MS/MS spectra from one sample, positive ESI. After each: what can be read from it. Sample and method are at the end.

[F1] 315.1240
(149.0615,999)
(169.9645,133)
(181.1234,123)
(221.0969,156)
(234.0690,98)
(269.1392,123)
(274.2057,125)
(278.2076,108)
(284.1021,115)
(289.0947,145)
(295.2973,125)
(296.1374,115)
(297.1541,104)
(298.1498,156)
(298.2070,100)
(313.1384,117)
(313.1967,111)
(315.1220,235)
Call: Composition C18H19O5+; not identified further. A better scan would help confirm this. Much of the strong signal is not assigned to this ion. RT = 3.2 min

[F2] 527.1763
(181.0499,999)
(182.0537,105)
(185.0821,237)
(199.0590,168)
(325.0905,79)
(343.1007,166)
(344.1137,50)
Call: Tentatively COc1cc(C(=O)OCC2OC(Oc3cc(OC)c(OC)c(OC)c3)C(O)C(O)C2O)cc(OC)c1O or a related isomer (C24H30O13, [M+H]+). Class: Tannins. RT = 3.2 min.
Structure candidates for C24H30O13 [M+H]+, most likely first: COc1cc(C(=O)OCC2OC(Oc3cc(OC)c(OC)c(OC)c3)C(O)C(O)C2O)cc(OC)c1O, p=12%; COc1cc(OC)c(OC2OC(COC(=O)c3cc(OC)c(O)c(OC)c3)C(O)C(O)C2O)c(OC)c1 (in silico), p=4%; other, p=84%
Peak formulas, by exact mass: 181.0499 C9H9O4+; 199.0590 C9H11O5+; 325.0905 C15H17O8+; 343.1007 C15H19O9+

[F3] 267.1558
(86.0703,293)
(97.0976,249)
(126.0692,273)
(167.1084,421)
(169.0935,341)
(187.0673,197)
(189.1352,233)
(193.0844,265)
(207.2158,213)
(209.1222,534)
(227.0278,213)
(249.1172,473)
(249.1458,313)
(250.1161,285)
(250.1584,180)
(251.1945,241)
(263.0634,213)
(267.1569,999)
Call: Ion formula probably C13H24NaO4+. A better scan would help confirm this. Much of the strong signal is not assigned to this ion. RT = 3.2 min

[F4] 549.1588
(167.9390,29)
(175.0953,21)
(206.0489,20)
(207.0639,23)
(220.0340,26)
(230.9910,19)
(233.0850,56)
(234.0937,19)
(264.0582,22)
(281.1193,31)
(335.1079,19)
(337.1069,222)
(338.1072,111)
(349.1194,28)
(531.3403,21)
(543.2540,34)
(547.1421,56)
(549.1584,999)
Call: Ion formula probably C24H30NaO13+. A better scan would help confirm this. RT = 3.2 min.
Peak formulas, by exact mass: 175.0953 C8H15O4+; 335.1079 C15H20NaO7+; 337.1069 C18H18NaO5+; 549.1584 C24H30NaO13+ precursor

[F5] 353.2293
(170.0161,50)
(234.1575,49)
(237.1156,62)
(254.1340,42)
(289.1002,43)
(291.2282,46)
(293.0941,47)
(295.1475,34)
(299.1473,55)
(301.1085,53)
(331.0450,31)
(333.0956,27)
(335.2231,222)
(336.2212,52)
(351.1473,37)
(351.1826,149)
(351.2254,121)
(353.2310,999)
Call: Ion formula probably C20H33O5+. A better scan would help confirm this. RT = 3.2 min

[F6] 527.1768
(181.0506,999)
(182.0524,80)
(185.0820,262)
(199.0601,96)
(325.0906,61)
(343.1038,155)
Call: Tentatively COc1cc(C(=O)OCC2OC(Oc3cc(OC)c(OC)c(OC)c3)C(O)C(O)C2O)cc(OC)c1O or a related isomer (C24H30O13, [M+H]+). Class: Tannins. RT = 3.3 min.
Structure candidates for C24H30O13 [M+H]+, most likely first: COc1cc(C(=O)OCC2OC(Oc3cc(OC)c(OC)c(OC)c3)C(O)C(O)C2O)cc(OC)c1O, p=12%; COc1cc(OC)c(OC2OC(COC(=O)c3cc(OC)c(O)c(OC)c3)C(O)C(O)C2O)c(OC)c1 (in silico), p=4%; other, p=84%
Peak formulas, by exact mass: 181.0506 C9H9O4+; 185.0820 C9H13O4+; 199.0601 C9H11O5+; 325.0906 C15H17O8+; 343.1038 C15H19O9+

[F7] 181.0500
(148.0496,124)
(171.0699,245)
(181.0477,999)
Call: Composition C9H9O4+; not identified further. A better scan would help confirm this. RT = 3.3 min

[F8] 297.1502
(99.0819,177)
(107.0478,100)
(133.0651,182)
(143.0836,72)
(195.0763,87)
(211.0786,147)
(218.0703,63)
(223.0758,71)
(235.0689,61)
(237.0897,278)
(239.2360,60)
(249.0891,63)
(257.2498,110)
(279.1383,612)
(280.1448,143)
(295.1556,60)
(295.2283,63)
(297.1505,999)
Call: Likely formula C19H20O3 ([M+H]+, ion C19H21O3+). A better scan would help confirm this. RT = 3.3 min.
Peak formulas, by exact mass: 107.0478 C7H7O+; 133.0651 C9H9O+; 223.0758 C15H11O2+ loss of C4H10O; 237.0897 C16H13O2+ loss of C3H8O; 249.0891 C17H13O2+ loss of C2H8O; 279.1383 C19H19O2+ loss of H2O; 297.1505 C19H21O3+ precursor

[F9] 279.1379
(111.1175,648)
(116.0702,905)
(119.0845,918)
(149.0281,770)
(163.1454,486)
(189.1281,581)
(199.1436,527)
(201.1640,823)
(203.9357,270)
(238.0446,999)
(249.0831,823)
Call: Ion formula probably C19H19O2+. A better scan would help confirm this. RT = 3.3 min

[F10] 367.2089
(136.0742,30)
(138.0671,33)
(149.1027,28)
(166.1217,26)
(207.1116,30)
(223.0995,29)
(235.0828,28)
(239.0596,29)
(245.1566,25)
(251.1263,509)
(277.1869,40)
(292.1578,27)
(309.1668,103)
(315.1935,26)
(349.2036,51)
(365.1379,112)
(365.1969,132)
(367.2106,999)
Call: Ion formula probably C18H32NaO6+. RT = 3.4 min.
Peak formulas, by exact mass: 251.1263 C12H20NaO4+; 367.2106 C18H32NaO6+ precursor

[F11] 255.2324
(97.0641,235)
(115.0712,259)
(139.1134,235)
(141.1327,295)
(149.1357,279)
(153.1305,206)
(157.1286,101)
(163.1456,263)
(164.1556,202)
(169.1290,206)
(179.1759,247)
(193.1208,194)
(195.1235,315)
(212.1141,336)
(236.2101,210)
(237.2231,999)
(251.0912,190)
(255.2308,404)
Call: Likely formula C16H30O2 ([M+H]+, ion C16H31O2+). Much of the strong signal is not assigned to this ion. RT = 3.4 min

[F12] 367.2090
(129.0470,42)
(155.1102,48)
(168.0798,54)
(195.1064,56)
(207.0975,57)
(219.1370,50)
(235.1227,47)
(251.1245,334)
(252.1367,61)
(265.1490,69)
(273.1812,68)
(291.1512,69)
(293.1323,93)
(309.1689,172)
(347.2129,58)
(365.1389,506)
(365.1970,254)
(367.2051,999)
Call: Ion formula probably C18H32NaO6+. A better scan would help confirm this. RT = 3.4 min

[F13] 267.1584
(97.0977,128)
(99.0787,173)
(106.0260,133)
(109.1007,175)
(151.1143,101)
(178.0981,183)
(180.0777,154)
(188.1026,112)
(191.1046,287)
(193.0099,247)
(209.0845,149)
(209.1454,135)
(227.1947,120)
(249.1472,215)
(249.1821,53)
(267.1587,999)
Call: Likely formula C15H22O4 ([M+H]+, ion C15H23O4+). RT = 3.4 min

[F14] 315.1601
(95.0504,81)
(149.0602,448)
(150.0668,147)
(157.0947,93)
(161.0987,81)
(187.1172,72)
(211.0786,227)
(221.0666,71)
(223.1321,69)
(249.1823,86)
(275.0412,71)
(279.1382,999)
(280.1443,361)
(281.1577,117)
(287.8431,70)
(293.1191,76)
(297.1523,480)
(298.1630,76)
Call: Ion formula probably C19H23O4+. RT = 3.5 min.
Peak formulas, by exact mass: 149.0602 C9H9O2+; 223.1321 C13H19O3+ loss of C6H4O; 279.1382 C19H19O2+ loss of 2 H2O

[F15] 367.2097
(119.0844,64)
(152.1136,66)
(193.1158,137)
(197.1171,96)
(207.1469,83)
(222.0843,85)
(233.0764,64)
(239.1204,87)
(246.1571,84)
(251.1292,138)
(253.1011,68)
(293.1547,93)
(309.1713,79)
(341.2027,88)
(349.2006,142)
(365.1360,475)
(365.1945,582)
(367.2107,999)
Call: Ion formula probably C18H32NaO6+. A better scan would help confirm this. RT = 3.5 min

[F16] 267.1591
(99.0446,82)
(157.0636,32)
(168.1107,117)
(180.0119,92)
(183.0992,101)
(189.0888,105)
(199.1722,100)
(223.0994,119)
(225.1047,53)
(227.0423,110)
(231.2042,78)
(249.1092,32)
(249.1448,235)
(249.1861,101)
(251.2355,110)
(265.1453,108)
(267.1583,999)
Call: Composition C15H23O4+; not identified further. A better scan would help confirm this. RT = 3.5 min

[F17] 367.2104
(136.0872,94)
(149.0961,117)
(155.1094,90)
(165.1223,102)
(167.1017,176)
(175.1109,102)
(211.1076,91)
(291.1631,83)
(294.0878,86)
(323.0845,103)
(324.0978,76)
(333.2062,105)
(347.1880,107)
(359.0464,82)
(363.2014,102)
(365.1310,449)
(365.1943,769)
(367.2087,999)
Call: Ion formula probably C18H32NaO6+. A better scan would help confirm this. RT = 3.5 min

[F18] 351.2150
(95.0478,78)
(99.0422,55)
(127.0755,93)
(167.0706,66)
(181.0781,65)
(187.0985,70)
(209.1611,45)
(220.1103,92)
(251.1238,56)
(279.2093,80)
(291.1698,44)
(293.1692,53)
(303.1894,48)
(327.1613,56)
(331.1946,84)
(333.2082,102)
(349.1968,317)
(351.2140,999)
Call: Ion formula probably C20H31O5+. A better scan would help confirm this. RT = 3.5 min

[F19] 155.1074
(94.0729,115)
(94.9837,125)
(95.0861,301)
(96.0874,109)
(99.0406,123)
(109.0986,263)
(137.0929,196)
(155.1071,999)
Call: Ion formula probably C9H15O2+. A better scan would help confirm this. RT = 3.5 min

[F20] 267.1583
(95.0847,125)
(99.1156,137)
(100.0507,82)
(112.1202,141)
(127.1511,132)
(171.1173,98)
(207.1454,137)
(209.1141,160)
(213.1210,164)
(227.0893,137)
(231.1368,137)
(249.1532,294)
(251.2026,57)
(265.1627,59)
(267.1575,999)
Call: Ion formula probably C15H23O4+. RT = 3.6 min

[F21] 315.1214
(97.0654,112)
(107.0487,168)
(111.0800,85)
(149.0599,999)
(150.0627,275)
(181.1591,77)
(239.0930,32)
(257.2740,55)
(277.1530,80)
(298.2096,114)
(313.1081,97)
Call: Likely formula C18H18O5 ([M+H]+, ion C18H19O5+). RT = 3.6 min.
Peak formulas, by exact mass: 97.0654 C6H9O+; 107.0487 C7H7O+; 111.0800 C7H11O+; 149.0599 C9H9O2+

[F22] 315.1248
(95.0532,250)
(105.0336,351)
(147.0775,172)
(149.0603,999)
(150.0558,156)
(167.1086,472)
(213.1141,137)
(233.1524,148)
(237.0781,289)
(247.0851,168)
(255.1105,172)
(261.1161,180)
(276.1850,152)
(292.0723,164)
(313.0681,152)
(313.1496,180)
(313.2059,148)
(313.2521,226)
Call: Composition C18H19O5+; not identified further. A better scan would help confirm this. Much of the strong signal is not assigned to this ion. RT = 3.6 min

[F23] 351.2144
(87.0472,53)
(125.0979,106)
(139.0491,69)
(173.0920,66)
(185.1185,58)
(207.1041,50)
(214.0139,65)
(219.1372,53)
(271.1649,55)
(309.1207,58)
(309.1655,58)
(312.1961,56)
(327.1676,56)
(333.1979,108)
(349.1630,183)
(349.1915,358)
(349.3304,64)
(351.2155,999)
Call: Ion formula probably C20H31O5+. A better scan would help confirm this. RT = 3.6 min

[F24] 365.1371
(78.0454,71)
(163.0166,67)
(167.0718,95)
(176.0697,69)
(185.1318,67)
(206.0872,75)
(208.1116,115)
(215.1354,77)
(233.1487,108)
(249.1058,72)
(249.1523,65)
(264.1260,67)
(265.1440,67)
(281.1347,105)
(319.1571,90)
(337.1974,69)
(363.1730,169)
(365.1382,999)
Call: Ion formula probably C20H22NaO5+. Another ion of the same compound would help confirm this. RT = 3.6 min

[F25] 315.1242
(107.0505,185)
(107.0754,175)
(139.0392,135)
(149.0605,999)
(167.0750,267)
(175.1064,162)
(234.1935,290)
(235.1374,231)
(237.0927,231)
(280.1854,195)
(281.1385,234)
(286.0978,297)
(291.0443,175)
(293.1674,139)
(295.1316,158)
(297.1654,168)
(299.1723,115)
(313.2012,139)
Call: Ion formula probably C18H19O5+. A better scan would help confirm this. Much of the strong signal is not assigned to this ion. RT = 3.6 min

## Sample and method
Organism or sample type: Homo sapiens
Acquired on: maXis
Preparation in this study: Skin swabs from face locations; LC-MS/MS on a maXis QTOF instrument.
Treatment: Colgate facial cleanser
Material: facial skin swab
Time: day 1, 0 hours after first use
Data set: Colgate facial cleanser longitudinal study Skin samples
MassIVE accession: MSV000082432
